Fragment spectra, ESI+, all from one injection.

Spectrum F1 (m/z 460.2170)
85.065  14 C5H9O+
153.091  15 C9H13O2+
161.096  13 C11H13O+
163.075  18 C10H11O2+
189.091  17 C12H13O2+
191.070  37 C11H11O3+
205.085  27 C12H13O3+
233.080  49 C13H13O4+
245.116  17 C15H17O3+
245.153  14 C16H21O2+
269.153  18 C18H21O2+
271.169  20 C18H23O2+
273.148  14
287.163  35 C18H23O3+
297.147  26 C19H21O3+
315.158  100 C19H23O4+
316.161  13
333.168  30 C19H25O5+
343.153  41 C20H23O5+
351.179  20 C19H27O6+
361.163  73 C20H25O6+ loss of CH9NO4
379.174  67 C20H27O7+ loss of CH7NO3
ID: Best ion formula, uncertain: C21H34NO10+. Retention 4.1 min.

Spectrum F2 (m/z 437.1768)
71.049  9 C4H7O+
133.101  11 C10H13+
161.096  21 C11H13O+
187.075  7 C12H11O2+
205.085  7 C12H13O3+
219.101  7 C13H15O3+
221.078  35 C10H14NaO4+
285.147  6 C18H21O3+
287.163  11 C18H23O3+
291.083  13 C13H16NaO6+
305.174  15 C18H25O4+
313.142  16 C19H21O4+
331.152  9 C19H23O5+
333.169  11 C19H25O5+
359.148  9 C20H23O6+ loss of H7NaO3
373.163  9
375.178  11 C19H28NaO6+ loss of CH2O3
387.142  8
391.173  11 C19H28NaO7+ loss of CH2O2
401.157  9
419.166  28 C20H28NaO8+ loss of H2O
437.174  100 C20H30NaO9+ precursor
ID: Best ion formula, uncertain: C20H30NaO9+. Retention 4.1 min.

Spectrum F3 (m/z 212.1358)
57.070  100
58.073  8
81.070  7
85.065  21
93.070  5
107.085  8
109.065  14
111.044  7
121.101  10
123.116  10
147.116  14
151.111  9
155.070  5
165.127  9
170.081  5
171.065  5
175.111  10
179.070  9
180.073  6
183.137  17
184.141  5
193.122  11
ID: Best ion formula, uncertain: C12H19O3+. The selected precursor is its M+1 isotope peak. Retention 4.1 min.

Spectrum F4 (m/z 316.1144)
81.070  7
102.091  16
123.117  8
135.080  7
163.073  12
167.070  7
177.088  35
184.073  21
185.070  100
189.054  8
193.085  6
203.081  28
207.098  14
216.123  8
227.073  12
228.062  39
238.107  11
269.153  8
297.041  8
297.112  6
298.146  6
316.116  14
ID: Losses from the precursor: C5H8O4 to 184.073. Fragments with one fitting formula: 135.080 C9H11O+, 123.117 C9H15+, 102.091 C5H12NO+, 81.070 C6H9+. Retention 4.1 min.

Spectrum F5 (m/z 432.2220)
71.048  8 C4H7O+
133.101  12 C10H13+
161.096  29 C11H13O+
214.107  8 C10H16NO4+
219.101  11 C13H15O3+
245.117  8
261.184  16 C17H25O2+
263.127  11
269.153  8 C18H21O2+
285.038  100
286.042  12
287.163  18 C18H23O3+
299.054  12
305.174  59 C18H25O4+
306.177  8
315.158  18 C19H23O4+
323.184  10 C18H27O5+
327.085  36
333.168  37 C19H25O5+ loss of CH9NO4
351.179  13 C19H27O6+ loss of CH7NO3
413.286  9
432.227  10 C20H34NO9+ precursor
ID: Best ion formula, uncertain: C20H34NO9+. Retention 4.1 min.

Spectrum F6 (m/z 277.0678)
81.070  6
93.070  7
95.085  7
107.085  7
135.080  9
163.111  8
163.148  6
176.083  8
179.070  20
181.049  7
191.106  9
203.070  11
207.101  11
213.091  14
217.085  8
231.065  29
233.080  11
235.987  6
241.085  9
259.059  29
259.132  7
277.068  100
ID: Composition C12H14NaO6+; not identified further. This ion alone may not settle the call. Retention 4.1 min.

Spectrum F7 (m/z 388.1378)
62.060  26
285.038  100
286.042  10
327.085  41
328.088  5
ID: Tentative formulas, best first: C20H22NO7+ (80% of fragment height). Assuming C20H22NO7+: peaks explained: 327.085 C18H15O6+, 285.038 C15H9O6+. Retention 4.1 min.

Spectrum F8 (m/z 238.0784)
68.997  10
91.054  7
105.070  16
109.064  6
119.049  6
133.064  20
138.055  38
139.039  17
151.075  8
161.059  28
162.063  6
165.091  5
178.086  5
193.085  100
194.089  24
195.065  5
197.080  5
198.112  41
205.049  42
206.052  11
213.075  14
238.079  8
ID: Composition C12H13O5+; not identified further. The selected precursor is its M+1 isotope peak. Retention 4.1 min.

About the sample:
Sample origin: Alternaria
Acquired on: Q Exactive
Run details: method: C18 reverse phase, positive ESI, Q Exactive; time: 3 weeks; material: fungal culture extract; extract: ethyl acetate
Dataset: Chemical and Genetic Fungal Diversity
